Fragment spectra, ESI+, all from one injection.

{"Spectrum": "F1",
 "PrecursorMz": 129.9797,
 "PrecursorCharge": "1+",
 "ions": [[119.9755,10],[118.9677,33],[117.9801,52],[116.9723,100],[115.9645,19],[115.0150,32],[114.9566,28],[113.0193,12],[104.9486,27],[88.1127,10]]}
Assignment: Reads as inorganic or metal-containing ion.

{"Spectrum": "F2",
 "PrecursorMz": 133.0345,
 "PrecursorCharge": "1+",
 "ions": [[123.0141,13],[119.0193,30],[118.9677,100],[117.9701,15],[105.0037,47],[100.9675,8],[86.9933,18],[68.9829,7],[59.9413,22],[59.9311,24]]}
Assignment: Probably not a sample metabolite as such: magnesium adduct ion, MgC3H9O4+.

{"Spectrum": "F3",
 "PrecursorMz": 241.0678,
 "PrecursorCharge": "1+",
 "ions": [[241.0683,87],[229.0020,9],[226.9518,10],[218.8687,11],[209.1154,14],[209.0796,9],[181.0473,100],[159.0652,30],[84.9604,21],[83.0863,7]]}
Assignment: Precursor loses C2H4O2 to 181.0473. Low-mass fragments fit 83.0863 C6H11+. No confident formula. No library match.

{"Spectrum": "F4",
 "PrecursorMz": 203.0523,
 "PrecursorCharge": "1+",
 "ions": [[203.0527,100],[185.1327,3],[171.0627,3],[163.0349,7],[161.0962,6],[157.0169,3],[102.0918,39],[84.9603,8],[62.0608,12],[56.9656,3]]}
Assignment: No confident formula. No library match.

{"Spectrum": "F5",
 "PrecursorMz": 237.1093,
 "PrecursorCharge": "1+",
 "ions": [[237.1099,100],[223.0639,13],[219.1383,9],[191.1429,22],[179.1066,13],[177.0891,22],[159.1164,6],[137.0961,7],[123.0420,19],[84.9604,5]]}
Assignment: Tentative composition C11H18NaO4+. This spectrum alone may not be enough to confirm it.

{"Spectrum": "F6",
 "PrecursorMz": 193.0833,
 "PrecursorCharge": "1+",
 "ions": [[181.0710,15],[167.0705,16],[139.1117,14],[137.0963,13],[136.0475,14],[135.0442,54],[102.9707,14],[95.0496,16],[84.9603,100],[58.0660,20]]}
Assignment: Low-mass fragments fit 95.0496 C6H7O+. No confident formula. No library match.

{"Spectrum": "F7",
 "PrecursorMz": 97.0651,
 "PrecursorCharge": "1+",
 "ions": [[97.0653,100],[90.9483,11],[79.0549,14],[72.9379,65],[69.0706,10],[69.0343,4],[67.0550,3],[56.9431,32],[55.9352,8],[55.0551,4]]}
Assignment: Tentative composition C6H9O+. This spectrum alone may not be enough to confirm it.

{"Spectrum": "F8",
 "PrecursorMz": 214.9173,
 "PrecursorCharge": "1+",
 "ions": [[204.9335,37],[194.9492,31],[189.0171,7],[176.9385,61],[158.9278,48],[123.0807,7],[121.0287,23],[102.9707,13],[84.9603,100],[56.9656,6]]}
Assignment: Reads as inorganic or metal-containing ion.

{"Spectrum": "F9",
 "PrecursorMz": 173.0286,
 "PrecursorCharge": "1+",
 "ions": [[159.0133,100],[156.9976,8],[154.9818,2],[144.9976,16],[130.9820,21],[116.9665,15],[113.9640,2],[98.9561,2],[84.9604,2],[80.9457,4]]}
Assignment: Probably not a sample metabolite as such: magnesium adduct ion, MgC4H6N4ONa+.

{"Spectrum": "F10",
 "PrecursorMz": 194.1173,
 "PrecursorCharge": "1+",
 "ions": [[194.1178,100,"C11H16NO2+ (precursor)"],[167.0708,1],[149.0596,1],[135.0442,44,"C8H7O2+ loss of C3H9N"],[107.0495,1],[102.9707,4],[84.9603,25],[64.9781,2],[59.0738,1],[58.0660,14,"C3H8N+ loss of C8H8O2"]]}
Assignment: Tentatively (4-carboxyphenyl)methyl-trimethylazanium, C[N+](C)(C)Cc1ccc(C(=O)O)cc1 (C11H16NO2, [M]+).
Ranked candidates for C11H16NO2 [M]+: (4-carboxyphenyl)methyl-trimethylazanium, C[N+](C)(C)Cc1ccc(C(=O)O)cc1, p=53% | (3-carboxyphenyl)methyl-trimethylazanium, C[N+](C)(C)Cc1cccc(C(=O)O)c1, p=5% | not listed, p=42%

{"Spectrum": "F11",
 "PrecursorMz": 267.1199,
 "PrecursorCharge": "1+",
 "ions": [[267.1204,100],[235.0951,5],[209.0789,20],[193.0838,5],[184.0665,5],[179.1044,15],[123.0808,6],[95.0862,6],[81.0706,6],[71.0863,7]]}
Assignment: Precursor loses CH4O to 235.0951. Low-mass fragments fit 123.0808 C8H11O+, 95.0862 C7H11+, 81.0706 C6H9+, 71.0863 C5H11+. No confident formula. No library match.

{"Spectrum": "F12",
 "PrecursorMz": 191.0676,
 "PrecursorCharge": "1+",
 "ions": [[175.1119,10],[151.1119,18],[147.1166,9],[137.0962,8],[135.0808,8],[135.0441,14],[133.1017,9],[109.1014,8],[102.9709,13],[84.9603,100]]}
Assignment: Tentative composition C9H12NaO3+. This ion alone may not settle the call. Some main peaks are unassigned, so the spectrum may be mixed.

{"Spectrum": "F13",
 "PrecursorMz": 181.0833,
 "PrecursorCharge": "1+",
 "ions": [[181.0838,56,"C8H14NaO3+ (precursor)"],[159.0133,16],[158.0171,7],[149.0234,6],[139.0754,5,"C8H11O2+ loss of H3NaO"],[135.0807,4],[123.0807,9,"C8H11O+ loss of H3NaO2"],[123.0420,100,"C5H8NaO2+ loss of C3H6O"],[121.1015,6],[84.9604,11]]}
Assignment: Tentative composition C8H14NaO3+.
Ranked candidates for C8H14O3 [M+Na]+: 1-hydroxypropyl 2-methylbut-2-enoate, CC=C(C)C(=O)OC(O)CC, p=27% | 4-hydroxy-4-methylheptane-2,6-dione, CC(=O)CC(C)(O)CC(C)=O, p=9% | 1-hydroxypropyl 3-methylbut-2-enoate, CCC(O)OC(=O)C=C(C)C, p=7% | 6-hydroxy-6-methylheptane-2,4-dione, CC(=O)CC(=O)CC(C)(C)O, p=6% | not listed, p=51%

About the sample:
MS platform: Q Exactive
Preparation in this study: Chemical standards in 96-well plate, positive mode MS/MS on a Q Exactive.
Run details: run type: standard; method: positive mode, Q Exactive
Dataset: MSMS-Chooser - GNPS00003
